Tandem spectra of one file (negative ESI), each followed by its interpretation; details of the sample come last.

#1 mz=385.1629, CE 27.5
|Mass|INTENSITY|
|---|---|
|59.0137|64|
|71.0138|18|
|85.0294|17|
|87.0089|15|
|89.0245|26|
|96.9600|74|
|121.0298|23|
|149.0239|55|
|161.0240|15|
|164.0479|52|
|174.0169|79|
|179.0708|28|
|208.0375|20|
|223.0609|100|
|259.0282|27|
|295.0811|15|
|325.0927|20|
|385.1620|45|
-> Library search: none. No confident formula. By mass alone: 89.0245 C3H5O3-, 87.0089 C3H3O3-, 85.0294 C4H5O2-, 71.0138 C3H3O2-, 59.0137 C2H3O2-. Possible markers: 89.0245 (lactate).

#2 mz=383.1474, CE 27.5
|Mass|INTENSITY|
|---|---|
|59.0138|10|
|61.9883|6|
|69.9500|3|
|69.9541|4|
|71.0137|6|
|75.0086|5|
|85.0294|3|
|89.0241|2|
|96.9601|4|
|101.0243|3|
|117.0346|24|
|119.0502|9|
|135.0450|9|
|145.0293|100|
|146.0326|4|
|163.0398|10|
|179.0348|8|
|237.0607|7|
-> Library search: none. No confident formula. By mass alone: 71.0137 C3H3O2-, 59.0138 C2H3O2-.

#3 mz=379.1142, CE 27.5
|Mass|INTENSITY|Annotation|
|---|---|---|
|59.0138|79|C2H3O2-|
|71.0138|19|C3H3O2-|
|80.0506|42|C5H6N-|
|122.0612|43|C7H8NO-|
|132.0455|44|C8H6NO-|
|148.0404|51|C8H6NO2-|
|150.0558|49|C8H8NO2-|
|161.0476|16|C9H7NO2-•|
|192.0301|39|C9H6NO4-|
|194.0456|100|C9H8NO4-|
|212.1078|19|C14H14NO-|
|230.1189|16|C14H16NO2-|
|255.1137|42|C15H15N2O2-|
|273.1245|27|C15H17N2O3-|
|319.1393|16||
|343.0937|35|C17H15N2O6- loss of 2 H2O|
|361.1039|29|C17H17N2O7- loss of H2O|
|379.1139|88|C17H19N2O8- precursor|
-> C17H19N2O8-; most likely C17H20N2O8 as [M-H]-. No structure assigned.

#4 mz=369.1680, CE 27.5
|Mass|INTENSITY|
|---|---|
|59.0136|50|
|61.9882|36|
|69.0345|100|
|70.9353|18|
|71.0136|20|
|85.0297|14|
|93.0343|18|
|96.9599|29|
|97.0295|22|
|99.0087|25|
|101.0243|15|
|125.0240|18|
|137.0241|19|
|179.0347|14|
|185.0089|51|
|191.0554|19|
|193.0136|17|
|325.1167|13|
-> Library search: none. No confident formula. By mass alone: 101.0243 C4H5O3-, 99.0087 C4H3O3-, 85.0297 C4H5O2-, 71.0136 C3H3O2-, 59.0136 C2H3O2-.

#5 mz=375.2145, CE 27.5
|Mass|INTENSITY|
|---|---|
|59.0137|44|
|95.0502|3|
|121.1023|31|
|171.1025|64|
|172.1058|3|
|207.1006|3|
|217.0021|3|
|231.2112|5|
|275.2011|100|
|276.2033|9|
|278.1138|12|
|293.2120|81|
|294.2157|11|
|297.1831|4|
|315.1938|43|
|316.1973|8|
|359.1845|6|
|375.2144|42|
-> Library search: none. No confident formula. Mass differences fit C2H4O2 to 315.1938. By mass alone: 121.1023 C9H13-, 59.0137 C2H3O2-.

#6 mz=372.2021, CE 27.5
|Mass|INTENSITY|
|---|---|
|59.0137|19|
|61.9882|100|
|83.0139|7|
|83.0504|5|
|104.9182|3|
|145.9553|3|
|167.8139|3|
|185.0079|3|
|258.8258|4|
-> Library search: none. Tentative formulas, best first: C18H30NO7-, score 0.76. Under C18H30NO7-: assigned ions: 83.0504 C5H7O-, 83.0139 C4H3O2-, 59.0137 C2H3O2-.

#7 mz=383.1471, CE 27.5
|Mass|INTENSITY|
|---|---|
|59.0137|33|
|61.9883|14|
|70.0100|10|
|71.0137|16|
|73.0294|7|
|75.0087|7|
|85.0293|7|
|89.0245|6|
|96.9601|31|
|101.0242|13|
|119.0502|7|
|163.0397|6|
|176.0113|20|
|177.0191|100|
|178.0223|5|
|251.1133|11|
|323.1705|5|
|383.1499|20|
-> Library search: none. No confident formula. By mass alone: 101.0242 C4H5O3-, 89.0245 C3H5O3-, 85.0293 C4H5O2-, 75.0087 C2H3O3-, 73.0294 C3H5O2-, 71.0137 C3H3O2-, 59.0137 C2H3O2-.

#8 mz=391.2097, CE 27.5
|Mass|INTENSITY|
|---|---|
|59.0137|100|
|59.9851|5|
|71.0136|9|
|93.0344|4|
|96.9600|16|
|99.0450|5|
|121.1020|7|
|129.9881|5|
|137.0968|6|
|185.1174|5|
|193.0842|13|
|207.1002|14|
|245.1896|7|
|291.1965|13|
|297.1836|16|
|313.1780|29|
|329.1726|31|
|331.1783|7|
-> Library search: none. No confident formula. By mass alone: 121.1020 C9H13-, 71.0136 C3H3O2-, 59.0137 C2H3O2-.

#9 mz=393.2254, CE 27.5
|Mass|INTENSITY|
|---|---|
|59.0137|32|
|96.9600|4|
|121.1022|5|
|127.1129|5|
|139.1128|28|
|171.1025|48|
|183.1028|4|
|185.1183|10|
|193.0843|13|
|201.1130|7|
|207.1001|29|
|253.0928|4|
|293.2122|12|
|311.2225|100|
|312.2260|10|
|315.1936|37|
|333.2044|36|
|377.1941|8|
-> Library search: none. No confident formula. Mass differences fit C2H4O2 to 333.2044. By mass alone: 59.0137 C2H3O2-.

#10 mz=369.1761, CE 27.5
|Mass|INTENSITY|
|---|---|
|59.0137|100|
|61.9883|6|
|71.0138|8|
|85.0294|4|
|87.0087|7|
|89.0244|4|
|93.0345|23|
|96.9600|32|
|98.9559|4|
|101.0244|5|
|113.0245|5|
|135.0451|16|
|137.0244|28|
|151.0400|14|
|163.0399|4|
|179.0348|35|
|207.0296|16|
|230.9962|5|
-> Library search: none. No confident formula. By mass alone: 101.0244 C4H5O3-, 87.0087 C3H3O3-, 71.0138 C3H3O2-, 59.0137 C2H3O2-.

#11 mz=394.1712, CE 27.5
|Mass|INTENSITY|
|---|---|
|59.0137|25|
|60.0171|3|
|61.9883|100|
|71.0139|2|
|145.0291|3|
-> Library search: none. Tentative formulas, best first: C16H28NO10-, score 0.88. By mass alone: 59.0137 C2H3O2-.

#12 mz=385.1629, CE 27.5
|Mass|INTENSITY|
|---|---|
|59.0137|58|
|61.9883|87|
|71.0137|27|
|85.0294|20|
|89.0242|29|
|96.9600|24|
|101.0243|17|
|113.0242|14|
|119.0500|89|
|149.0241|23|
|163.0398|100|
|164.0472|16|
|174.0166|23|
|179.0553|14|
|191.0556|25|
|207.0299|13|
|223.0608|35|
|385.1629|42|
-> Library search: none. Tentative formulas, best first: C17H25N2O8-, score 0.08. By mass alone: 113.0242 C5H5O3-, 101.0243 C4H5O3-, 89.0242 C3H5O3-, 85.0294 C4H5O2-, 71.0137 C3H3O2-, 59.0137 C2H3O2-. Possible markers: 89.0242 (lactate).

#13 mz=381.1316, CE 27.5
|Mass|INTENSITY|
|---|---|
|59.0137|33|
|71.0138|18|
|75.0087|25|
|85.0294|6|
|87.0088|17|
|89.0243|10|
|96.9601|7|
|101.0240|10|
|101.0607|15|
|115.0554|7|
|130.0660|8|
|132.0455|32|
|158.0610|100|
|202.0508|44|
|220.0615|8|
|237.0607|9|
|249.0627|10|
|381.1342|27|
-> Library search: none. Tentative formulas, best first: C17H21N2O8-, score 0.14. By mass alone: 130.0660 C9H8N-, 115.0554 C9H7-, 101.0240 C4H5O3-, 89.0243 C3H5O3-, 87.0088 C3H3O3-, 85.0294 C4H5O2-, 75.0087 C2H3O3-, 71.0138 C3H3O2-, 59.0137 C2H3O2-.

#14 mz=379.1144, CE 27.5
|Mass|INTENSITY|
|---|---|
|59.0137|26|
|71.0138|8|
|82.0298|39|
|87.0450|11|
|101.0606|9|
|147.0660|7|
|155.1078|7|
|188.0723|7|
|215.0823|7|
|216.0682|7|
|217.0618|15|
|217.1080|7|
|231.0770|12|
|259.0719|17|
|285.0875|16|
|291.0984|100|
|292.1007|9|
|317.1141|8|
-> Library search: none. Tentative formulas, best first: C17H19N2O8-, score 0.77. Top candidate: [M-H]- of C17H20N2O8. Under C17H19N2O8-: main product ions: 317.1141 C16H17N2O5-, 291.0984 C14H15N2O5-, 285.0875 C15H13N2O4-, 259.0719 C13H11N2O4-, 231.0770 C12H11N2O3-, 217.0618 C11H9N2O3-, 215.0823 C12H11N2O2-, 188.0723 C11H10NO2-, 155.1078 C9H15O2-, 147.0660 C6H11O4-, 101.0606 C5H9O2-, 87.0450 C4H7O2-, 82.0298 C4H4NO-, 71.0138 C3H3O2-, 59.0137 C2H3O2-. Mass differences fit C6H10O5 to 217.0618.

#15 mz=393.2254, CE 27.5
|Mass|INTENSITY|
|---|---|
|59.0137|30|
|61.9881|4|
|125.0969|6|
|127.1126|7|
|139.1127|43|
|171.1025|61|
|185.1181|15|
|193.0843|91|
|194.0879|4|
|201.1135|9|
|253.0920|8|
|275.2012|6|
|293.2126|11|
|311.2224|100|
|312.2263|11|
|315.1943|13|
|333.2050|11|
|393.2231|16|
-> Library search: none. No confident formula. Mass differences fit C2H4O2 to 333.2050. By mass alone: 59.0137 C2H3O2-.

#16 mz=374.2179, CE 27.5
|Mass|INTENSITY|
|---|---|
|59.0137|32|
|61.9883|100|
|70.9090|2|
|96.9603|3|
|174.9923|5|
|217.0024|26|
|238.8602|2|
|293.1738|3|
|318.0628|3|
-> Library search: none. Tentative formulas, best first: C18H32NO7-, score 0.73. By mass alone: 59.0137 C2H3O2-.

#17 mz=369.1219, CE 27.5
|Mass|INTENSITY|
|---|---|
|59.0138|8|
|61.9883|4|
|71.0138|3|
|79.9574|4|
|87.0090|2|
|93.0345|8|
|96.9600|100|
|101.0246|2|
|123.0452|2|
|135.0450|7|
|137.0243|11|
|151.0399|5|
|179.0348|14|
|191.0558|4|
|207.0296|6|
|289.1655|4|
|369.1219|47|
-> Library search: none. Tentative formulas, best first: C14H25O9S-, score 0.43. By mass alone: 59.0138 C2H3O2-.

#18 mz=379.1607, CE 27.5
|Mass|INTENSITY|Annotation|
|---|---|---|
|59.0137|89|C2H3O2-|
|71.0138|63|C3H3O2-|
|72.9930|4||
|73.0294|16|C3H5O2-|
|85.0295|9|C4H5O2-|
|89.0244|100|C3H5O3-|
|96.9601|14||
|99.0087|20|C4H3O3-|
|101.0244|41|C4H5O3-|
|113.0244|18|C5H5O3-|
|119.0349|20|C4H7O4-|
|125.0244|5|C6H5O3-|
|131.0350|17|C5H7O4-|
|149.0454|46|C5H9O5-|
|161.0452|6|C6H9O5-|
|179.0559|12|C6H11O6-|
|191.0561|12|C7H11O6-|
|379.1604|51|C16H27O10- precursor|
-> [M-H]- of C16H28O10; a weak lead is 3-Methyl-3-butenyl apiosyl-(1->6)-glucoside, C=C(C)CCOC1OC(COC2OCC(O)(CO)C2O)C(O)C(O)C1O or something close to it. Class: Fatty Acyls.
Structure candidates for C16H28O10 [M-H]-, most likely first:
- 3-Methyl-3-butenyl apiosyl-(1->6)-glucoside, C=C(C)CCOC1OC(COC2OCC(O)(CO)C2O)C(O)C(O)C1O, p=10%
- something else, p=90%

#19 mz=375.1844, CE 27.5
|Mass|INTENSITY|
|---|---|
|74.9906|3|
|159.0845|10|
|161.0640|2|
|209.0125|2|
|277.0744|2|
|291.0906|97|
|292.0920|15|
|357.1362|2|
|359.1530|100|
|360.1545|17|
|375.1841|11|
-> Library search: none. Tentative formulas, best first: C18H31O6S-, score 0.12.

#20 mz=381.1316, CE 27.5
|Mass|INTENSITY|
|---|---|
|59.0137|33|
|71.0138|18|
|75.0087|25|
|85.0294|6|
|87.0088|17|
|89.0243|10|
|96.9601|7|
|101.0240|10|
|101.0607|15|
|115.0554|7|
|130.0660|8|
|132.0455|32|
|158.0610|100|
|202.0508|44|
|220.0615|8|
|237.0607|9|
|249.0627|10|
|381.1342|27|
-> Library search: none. Tentative formulas, best first: C17H21N2O8-, score 0.14. By mass alone: 130.0660 C9H8N-, 115.0554 C9H7-, 101.0240 C4H5O3-, 89.0243 C3H5O3-, 87.0088 C3H3O3-, 85.0294 C4H5O2-, 75.0087 C2H3O3-, 71.0138 C3H3O2-, 59.0137 C2H3O2-.

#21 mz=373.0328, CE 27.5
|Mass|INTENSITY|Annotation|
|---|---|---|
|59.0138|23|C2H3O2-|
|71.0137|14|C3H3O2-|
|99.0088|13|C4H3O3-|
|109.0293|14|C6H5O2-|
|115.0036|20|C4H3O4-|
|149.0607|100|C9H9O2-|
|161.0243|28|C9H5O3-|
|175.0245|15|C6H7O6-|
|175.0399|17|C10H7O3-|
|177.0191|24|C9H5O4-|
|193.0503|18|C10H9O4-|
|203.0350|13|C11H7O4-|
|219.0296|31|C11H7O5-|
|233.0452|22|C12H9O5-|
|237.0401|43|C11H9O6-|
|277.0351|32|C13H9O7- loss of C2H5ClO2|
|337.0561|100|C15H13O9- loss of HCl|
|373.0325|19|C15H14ClO9- precursor|
-> C15H14ClO9-; most likely C15H14O9 as [M+Cl]-. No structure assigned.
Structure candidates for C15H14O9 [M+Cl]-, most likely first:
- O=C1CC(c2ccc(O)c(O)c2)C2(O1)C(=O)OC1C(O)COC12O (in silico), p=7%
- O=C1CC(c2cc(O)cc(O)c2)C2(O1)C(=O)OC1C(O)COC12O, p=6%
- O=C1CC(c2ccc(O)c(O)c2)C2(O1)C(=O)OC(C(O)CO)C2=O (in silico), p=4%
- something else, p=83%

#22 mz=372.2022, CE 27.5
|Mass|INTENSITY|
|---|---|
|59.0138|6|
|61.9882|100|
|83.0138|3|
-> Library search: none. Tentative formulas, best first: C18H30NO7-, score 0.80. By mass alone: 59.0138 C2H3O2-.

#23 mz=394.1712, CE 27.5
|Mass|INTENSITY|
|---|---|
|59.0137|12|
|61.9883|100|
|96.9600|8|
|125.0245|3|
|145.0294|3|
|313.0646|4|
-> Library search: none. Tentative formulas, best first: C16H28NO10-, score 0.77; C20H28NO5S-, score 0.20. By mass alone: 59.0137 C2H3O2-.

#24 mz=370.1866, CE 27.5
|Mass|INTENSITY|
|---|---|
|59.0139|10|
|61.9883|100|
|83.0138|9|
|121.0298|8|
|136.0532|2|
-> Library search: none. Tentative formulas, best first: C18H28NO7-, score 0.80. Under C18H28NO7-: fragments: 121.0298 C7H5O2-, 83.0138 C4H3O2-, 59.0139 C2H3O2-.

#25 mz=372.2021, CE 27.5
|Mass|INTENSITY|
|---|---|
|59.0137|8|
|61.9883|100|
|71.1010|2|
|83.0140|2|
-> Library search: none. Tentative formulas, best first: C18H30NO7-, score 0.84. By mass alone: 59.0137 C2H3O2-.

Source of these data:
Organism listed for the study: Salix chienii
MS platform: Q Exactive
Dataset: Reference metabolome of Salix chienii, several tissues, redundant spectra removed
